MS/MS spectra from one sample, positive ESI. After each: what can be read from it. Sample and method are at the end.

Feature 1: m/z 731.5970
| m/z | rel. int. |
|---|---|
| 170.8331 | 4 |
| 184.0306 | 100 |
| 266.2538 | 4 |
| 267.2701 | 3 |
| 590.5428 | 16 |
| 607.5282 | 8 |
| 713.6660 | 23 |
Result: Tentative formulas, best first: C42H84O7P+, score 0.11. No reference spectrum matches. Eluted at 55.3 min.

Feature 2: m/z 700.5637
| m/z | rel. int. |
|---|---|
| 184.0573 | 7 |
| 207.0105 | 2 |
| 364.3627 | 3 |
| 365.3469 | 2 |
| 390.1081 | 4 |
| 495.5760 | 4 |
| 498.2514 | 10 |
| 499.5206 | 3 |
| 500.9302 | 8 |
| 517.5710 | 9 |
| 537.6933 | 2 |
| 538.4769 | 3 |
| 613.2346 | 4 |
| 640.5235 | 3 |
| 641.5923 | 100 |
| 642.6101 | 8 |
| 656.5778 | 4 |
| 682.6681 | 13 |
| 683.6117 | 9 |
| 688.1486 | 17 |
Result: Tentative formulas, best first: C40H79NO6P+, score 0.15. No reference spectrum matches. Eluted at 52.5 min.

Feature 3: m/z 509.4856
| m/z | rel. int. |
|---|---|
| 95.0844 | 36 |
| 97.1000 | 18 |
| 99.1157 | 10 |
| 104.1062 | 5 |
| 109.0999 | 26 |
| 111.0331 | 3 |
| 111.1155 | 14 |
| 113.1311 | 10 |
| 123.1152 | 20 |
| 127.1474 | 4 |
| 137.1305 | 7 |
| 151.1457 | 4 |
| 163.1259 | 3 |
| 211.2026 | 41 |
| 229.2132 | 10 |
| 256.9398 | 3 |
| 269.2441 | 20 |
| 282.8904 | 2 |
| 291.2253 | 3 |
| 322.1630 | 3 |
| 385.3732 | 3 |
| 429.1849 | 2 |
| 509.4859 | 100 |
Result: Fragments with one fitting formula: 127.1474 C9H19+, 104.1062 C5H14NO+. Formula: undetermined. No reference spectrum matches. Eluted at 61.2 min.

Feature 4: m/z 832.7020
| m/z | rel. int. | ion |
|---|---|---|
| 184.0391 | 100 | C11H6NO2+ |
| 185.0930 | 15 |  |
| 186.0208 | 8 |  |
| 309.2345 | 2 |  |
| 355.1677 | 12 |  |
| 503.2124 | 3 |  |
| 517.3029 | 3 |  |
| 576.9445 | 2 |  |
| 648.6842 | 3 |  |
| 649.6427 | 3 |  |
| 650.3578 | 2 |  |
| 665.8739 | 2 |  |
| 691.6876 | 3 |  |
| 745.4861 | 7 |  |
| 758.6600 | 3 |  |
| 765.5986 | 2 |  |
| 772.5906 | 5 |  |
| 773.5518 | 3 |  |
| 774.6166 | 2 |  |
| 775.8319 | 2 |  |
| 786.8809 | 3 |  |
| 789.4888 | 2 |  |
| 790.6277 | 3 |  |
| 814.6588 | 14 |  |
| 815.6172 | 7 |  |
| 816.5345 | 3 |  |
Result: Tentative composition C51H94NO7+. Estimated probability 0.51. Eluted at 80.6 min.

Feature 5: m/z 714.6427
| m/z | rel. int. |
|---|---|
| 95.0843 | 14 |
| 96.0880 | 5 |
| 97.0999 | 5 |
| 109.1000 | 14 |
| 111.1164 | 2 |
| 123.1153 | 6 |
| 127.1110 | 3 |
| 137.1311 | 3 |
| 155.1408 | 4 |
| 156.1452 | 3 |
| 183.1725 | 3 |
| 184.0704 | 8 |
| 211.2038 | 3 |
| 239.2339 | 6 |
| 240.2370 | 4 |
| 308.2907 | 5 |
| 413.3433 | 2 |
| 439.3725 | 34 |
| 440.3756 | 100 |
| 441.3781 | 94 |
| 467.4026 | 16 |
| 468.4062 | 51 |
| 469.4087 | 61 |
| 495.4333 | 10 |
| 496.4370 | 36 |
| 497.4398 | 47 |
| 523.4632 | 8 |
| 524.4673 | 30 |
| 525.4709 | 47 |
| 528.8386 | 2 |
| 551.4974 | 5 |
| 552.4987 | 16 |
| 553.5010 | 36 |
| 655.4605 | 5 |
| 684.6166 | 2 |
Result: Tentative formulas, best first: C43H88NO4S+, score 0.09. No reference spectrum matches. Eluted at 67.4 min.

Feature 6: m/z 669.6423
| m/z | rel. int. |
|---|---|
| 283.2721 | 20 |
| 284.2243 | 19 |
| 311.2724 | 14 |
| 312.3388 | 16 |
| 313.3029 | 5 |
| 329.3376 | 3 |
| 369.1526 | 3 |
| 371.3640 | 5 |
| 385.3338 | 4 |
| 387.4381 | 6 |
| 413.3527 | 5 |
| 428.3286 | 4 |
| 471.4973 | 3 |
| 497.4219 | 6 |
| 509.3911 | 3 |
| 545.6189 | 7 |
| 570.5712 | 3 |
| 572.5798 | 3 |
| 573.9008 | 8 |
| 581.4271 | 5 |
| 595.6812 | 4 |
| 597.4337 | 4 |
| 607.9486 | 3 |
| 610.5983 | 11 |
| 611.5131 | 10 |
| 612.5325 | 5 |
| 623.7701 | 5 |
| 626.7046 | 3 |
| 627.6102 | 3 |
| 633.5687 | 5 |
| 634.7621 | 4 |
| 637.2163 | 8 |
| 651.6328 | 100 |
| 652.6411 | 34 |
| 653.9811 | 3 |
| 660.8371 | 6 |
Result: Precursor loses H2O to 651.6328. Tentative formulas, best first: C41H86N2O2P+, score 0.13. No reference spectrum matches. Eluted at 66.8 min.

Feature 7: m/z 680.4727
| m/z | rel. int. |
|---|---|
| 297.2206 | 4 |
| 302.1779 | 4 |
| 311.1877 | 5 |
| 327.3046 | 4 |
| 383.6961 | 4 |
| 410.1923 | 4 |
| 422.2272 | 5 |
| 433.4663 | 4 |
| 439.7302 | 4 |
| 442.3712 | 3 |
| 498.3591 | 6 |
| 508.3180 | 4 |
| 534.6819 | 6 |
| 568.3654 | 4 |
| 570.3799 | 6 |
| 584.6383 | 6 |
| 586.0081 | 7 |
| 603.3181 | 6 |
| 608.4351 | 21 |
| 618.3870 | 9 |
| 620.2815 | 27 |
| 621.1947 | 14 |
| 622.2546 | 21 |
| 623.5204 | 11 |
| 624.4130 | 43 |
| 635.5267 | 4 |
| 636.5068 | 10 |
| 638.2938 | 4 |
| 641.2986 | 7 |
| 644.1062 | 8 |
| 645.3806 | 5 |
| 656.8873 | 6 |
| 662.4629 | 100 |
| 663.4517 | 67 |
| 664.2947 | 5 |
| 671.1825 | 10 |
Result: Tentative composition C38H66NO9+. Eluted at 85.1 min.

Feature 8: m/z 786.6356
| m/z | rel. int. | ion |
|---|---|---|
| 166.1066 | 3 |  |
| 184.0149 | 100 | C7H7NO3P+ |
| 184.8582 | 3 |  |
| 462.2199 | 2 |  |
| 522.4681 | 3 |  |
| 604.5161 | 3 |  |
| 606.1451 | 11 |  |
| 606.7728 | 15 |  |
| 607.5421 | 2 |  |
| 608.5829 | 2 |  |
| 622.9469 | 5 |  |
| 662.7451 | 7 |  |
| 727.6041 | 6 | C43H84O6P+ |
Result: Tentative composition C45H89NO7P+. Eluted at 60.6 min.

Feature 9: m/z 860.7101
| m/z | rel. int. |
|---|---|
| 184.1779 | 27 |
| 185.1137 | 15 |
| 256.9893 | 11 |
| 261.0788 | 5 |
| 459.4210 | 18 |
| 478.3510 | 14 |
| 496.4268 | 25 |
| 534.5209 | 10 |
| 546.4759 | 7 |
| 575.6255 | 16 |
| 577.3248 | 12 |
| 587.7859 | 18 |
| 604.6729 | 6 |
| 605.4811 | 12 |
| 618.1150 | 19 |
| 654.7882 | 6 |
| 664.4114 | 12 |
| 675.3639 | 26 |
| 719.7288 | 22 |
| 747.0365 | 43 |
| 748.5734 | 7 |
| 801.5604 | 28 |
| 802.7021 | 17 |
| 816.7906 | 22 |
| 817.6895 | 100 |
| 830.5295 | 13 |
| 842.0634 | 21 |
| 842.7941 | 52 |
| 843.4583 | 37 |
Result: Tentative composition C49H99NO8P+. Eluted at 65.9 min.

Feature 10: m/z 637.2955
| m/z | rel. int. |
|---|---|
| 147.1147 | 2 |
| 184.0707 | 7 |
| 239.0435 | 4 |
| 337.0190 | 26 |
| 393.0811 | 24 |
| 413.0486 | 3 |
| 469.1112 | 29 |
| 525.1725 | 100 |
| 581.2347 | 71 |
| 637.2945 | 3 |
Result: Precursor loses C4H8 to 581.2347. Tentative formulas, best first: C34H46NaO10+, score 0.08. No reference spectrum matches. Eluted at 61.4 min.

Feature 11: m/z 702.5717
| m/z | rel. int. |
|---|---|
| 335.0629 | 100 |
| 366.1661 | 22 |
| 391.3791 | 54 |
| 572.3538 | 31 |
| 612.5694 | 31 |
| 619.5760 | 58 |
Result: Tentative composition C40H78NO8+. The selected precursor is its M+2 isotope peak. Eluted at 52.7 min.

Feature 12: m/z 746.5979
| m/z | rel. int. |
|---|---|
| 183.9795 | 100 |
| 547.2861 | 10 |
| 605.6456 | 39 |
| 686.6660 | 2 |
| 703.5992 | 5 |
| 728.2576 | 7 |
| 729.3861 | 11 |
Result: Tentative formulas, best first: C42H86NO5P2+, score 0.12. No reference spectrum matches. Eluted at 82.1 min.

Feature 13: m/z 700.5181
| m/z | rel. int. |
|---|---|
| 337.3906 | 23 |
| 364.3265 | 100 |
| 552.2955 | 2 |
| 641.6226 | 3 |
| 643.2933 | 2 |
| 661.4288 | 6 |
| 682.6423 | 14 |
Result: Tentative composition C39H76NO5P2+. Estimated probability 0.65. Eluted at 56.7 min.

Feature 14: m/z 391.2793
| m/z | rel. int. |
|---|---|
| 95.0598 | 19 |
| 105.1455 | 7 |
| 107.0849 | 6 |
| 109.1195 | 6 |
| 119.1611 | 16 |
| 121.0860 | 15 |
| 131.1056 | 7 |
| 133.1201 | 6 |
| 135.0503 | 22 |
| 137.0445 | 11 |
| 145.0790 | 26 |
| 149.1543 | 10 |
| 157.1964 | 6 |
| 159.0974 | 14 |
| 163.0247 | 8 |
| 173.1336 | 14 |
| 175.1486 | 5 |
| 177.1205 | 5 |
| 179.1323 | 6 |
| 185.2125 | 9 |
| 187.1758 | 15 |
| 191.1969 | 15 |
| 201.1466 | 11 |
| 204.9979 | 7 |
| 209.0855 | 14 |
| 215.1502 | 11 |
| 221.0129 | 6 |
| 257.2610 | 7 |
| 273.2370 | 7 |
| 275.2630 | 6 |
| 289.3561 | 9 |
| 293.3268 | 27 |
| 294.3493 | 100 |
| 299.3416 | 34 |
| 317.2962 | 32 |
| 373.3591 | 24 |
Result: Fragments with one fitting formula: 121.0860 C5H13O3+, 107.0849 C8H11+, 95.0598 C5H7N2+. Formula: undetermined. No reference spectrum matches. Eluted at 59.9 min.

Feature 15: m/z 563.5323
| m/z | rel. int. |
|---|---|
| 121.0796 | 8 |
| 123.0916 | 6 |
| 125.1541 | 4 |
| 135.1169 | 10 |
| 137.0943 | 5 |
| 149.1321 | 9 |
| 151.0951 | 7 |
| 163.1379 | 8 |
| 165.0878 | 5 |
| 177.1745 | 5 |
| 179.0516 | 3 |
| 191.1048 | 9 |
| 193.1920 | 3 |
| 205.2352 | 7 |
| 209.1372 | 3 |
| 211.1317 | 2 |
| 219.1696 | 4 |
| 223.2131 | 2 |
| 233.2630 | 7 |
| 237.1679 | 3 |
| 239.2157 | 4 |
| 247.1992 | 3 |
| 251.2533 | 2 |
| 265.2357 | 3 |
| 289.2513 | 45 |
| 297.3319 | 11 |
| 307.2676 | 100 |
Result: Fragments with one fitting formula: 149.1321 C11H17+, 135.1169 C10H15+, 123.0916 C7H11N2+. Formula: undetermined. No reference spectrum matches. Eluted at 63.5 min.

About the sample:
Source: Homo sapiens
Instrument: LTQ Orbitrap Velos
Material: cultured lung cells, lipid extract
Method: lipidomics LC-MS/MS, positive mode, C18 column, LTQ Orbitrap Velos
Treatment: mock infection
Strain: Calu-3
Time: 24 h
Extract: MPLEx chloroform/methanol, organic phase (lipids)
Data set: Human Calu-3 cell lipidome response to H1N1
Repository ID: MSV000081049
